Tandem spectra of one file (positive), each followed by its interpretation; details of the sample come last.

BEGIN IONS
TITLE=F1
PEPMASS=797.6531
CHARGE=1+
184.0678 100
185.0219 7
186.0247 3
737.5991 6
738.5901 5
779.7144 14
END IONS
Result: Best ion formula, uncertain: C46H90N2O6P+. A better scan would help confirm this. RT 21.6 min.

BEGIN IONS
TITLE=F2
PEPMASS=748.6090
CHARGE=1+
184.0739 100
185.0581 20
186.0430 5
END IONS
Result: Best ion formula, uncertain: C42H85NO7P+. What was isolated is the M+2 isotope of that ion. RT 21.6 min.

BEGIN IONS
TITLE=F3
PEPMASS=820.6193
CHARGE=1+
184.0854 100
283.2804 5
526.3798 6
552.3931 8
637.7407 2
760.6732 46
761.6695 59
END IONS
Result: Best ion formula, uncertain: C48H87NO7P+. A better scan would help confirm this. RT 21.6 min.

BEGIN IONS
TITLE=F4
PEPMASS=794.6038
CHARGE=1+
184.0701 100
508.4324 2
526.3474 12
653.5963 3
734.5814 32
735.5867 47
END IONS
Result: Best ion formula, uncertain: C46H85NO7P+. RT 21.6 min.

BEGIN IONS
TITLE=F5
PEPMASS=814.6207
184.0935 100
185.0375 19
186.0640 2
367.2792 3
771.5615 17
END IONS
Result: Best ion formula, uncertain: C46H87NO8P+. What was isolated is the M+2 isotope of that ion. RT 21.6 min.

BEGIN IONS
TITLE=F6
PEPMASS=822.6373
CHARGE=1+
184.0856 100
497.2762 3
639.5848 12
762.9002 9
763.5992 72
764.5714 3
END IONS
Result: Best ion formula, uncertain: C48H89NO7P+. A better scan would help confirm this. RT 21.7 min.
Fragment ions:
- 763.5992 C46H84O6P+ (C2H5NO lost)

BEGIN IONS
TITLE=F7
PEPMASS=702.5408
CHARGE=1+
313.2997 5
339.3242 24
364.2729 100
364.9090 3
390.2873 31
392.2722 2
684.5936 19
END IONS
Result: Best ion formula, uncertain: C39H77NO7P+. A better scan would help confirm this. RT 21.8 min.
Fragment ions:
- 339.3242 C22H43O2+

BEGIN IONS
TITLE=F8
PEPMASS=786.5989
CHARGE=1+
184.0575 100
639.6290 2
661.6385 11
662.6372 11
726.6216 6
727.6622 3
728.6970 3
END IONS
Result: Best ion formula, uncertain: C44H85NO8P+. RT 21.8 min.

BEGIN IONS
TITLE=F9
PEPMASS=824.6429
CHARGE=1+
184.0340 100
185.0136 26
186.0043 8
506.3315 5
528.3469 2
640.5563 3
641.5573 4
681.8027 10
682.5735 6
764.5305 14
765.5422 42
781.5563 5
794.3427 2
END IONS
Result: Best ion formula, uncertain: C48H89NO7P+. What was isolated is the M+2 isotope of that ion. RT 21.8 min.

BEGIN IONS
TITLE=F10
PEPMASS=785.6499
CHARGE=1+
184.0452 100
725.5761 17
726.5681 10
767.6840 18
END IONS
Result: Best ion formula, uncertain: C45H90N2O6P+. A better scan would help confirm this. RT 22.0 min.

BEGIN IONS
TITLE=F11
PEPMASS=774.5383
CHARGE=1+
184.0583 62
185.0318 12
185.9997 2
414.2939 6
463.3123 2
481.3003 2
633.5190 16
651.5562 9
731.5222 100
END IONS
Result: Likely the lipid PE O-38:5 (C43H78NO7P, [M+Na]+). A better scan would help confirm this. RT 22.0 min.
Fragment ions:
- 184.0583 C6H11NNaO4+
- 633.5190 C41H70NaO3+

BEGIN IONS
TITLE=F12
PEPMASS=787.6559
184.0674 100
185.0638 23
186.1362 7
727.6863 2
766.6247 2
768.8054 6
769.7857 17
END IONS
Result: Best ion formula, uncertain: C45H90N2O6P+. What was isolated is the M+2 isotope of that ion. RT 22.0 min.

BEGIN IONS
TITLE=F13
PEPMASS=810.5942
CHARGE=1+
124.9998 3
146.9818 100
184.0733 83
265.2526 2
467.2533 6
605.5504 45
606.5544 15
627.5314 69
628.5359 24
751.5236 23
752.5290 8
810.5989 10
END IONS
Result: Best ion formula, uncertain: C44H86NNaO8P+. A better scan would help confirm this. RT 22.0 min.
Fragment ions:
- 146.9818 C2H5NaO4P+
- 467.2533 C23H41NaO6P+
- 605.5504 C39H73O4+
- 751.5236 C41H77NaO8P+ (C3H9N lost)
- 810.5989 C44H86NNaO8P+ precursor

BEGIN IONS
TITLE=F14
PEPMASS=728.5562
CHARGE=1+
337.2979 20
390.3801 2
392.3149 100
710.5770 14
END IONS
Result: A weak lead: PE 36:1, C41H80NO8P, [M+H-H2O]+. RT 22.1 min.
Fragment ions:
- 392.3149 C24H42NO3+

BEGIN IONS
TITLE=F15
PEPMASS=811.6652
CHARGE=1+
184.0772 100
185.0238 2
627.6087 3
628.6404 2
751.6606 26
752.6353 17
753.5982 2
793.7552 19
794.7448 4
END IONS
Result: Best ion formula, uncertain: C47H92N2O6P+. A better scan would help confirm this. RT 22.2 min.

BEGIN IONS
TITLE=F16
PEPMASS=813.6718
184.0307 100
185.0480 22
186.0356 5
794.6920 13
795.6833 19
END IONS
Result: A weak lead: SM 42:3;O2, C47H91N2O6P, [M+H]+. What was isolated is the M+2 isotope of that ion. RT 22.3 min.

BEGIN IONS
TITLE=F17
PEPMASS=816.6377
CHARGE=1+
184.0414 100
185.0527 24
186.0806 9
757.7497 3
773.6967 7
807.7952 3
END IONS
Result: Best ion formula, uncertain: C46H89NO8P+. What was isolated is the M+2 isotope of that ion. RT 22.4 min.

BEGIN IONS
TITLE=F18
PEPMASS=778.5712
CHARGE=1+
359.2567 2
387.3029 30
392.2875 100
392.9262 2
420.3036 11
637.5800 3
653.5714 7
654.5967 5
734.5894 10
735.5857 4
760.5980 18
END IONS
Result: Best ion formula, uncertain: C45H81NO7P+. A better scan would help confirm this. RT 22.5 min.

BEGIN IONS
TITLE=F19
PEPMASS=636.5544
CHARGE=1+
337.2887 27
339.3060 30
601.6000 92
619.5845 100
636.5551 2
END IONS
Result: Reads as inorganic or metal-containing ion. RT 22.5 min.

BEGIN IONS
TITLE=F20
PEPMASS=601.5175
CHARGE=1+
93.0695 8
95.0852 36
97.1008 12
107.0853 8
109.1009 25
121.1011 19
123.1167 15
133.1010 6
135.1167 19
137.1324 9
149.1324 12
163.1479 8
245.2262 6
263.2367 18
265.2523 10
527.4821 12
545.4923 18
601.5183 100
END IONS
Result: Best ion formula, uncertain: C39H69O4+. RT 22.5 min.
Fragment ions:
- 93.0695 C7H9+
- 95.0852 C7H11+
- 97.1008 C7H13+
- 107.0853 C8H11+
- 109.1009 C8H13+
- 121.1011 C9H13+
- 123.1167 C9H15+
- 133.1010 C10H13+
- 135.1167 C10H15+
- 137.1324 C10H17+
- 149.1324 C11H17+
- 163.1479 C12H19+
- 245.2262 C18H29+
- 263.2367 C18H31O+
- 265.2523 C18H33O+
- 527.4821 C36H63O2+ (C3H6O2 lost)
- 545.4923 C36H65O3+ (C3H4O lost)
- 601.5183 C39H69O4+ precursor

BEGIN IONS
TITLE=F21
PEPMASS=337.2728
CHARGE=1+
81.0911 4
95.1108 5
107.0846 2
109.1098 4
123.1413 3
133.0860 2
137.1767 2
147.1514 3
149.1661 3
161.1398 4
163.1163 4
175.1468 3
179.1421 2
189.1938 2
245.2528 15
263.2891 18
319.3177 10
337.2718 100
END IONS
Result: Best ion formula, uncertain: C21H37O3+. RT 22.5 min.

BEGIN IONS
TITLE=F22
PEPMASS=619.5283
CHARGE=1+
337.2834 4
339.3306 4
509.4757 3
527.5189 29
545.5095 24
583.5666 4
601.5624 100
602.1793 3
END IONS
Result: Reads as inorganic or metal-containing ion. RT 22.6 min.

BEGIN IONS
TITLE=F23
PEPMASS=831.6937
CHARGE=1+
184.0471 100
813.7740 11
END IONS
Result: C47H96N2O7P+; most likely C47H95N2O7P as [M+H]+. No structure assigned. A better scan would help confirm this. RT 22.6 min.
Fragment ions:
- 184.0471 C7H8N2O4+•

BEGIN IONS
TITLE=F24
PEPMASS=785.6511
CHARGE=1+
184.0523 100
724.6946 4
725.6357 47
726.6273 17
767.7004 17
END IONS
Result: Likely the lipid SM 40:2;O2 (C45H89N2O6P, [M+H]+). RT 22.6 min.

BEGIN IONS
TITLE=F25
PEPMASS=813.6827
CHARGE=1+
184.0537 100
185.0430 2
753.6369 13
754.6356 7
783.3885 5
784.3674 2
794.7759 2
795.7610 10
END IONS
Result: Composition C47H94N2O6P+; not identified further. A better scan would help confirm this. RT 22.7 min.

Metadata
Acquired on: LTQ Velos ETD
Method: LC-MS/MS lipidomics positive mode
Run type: pooled QC
Data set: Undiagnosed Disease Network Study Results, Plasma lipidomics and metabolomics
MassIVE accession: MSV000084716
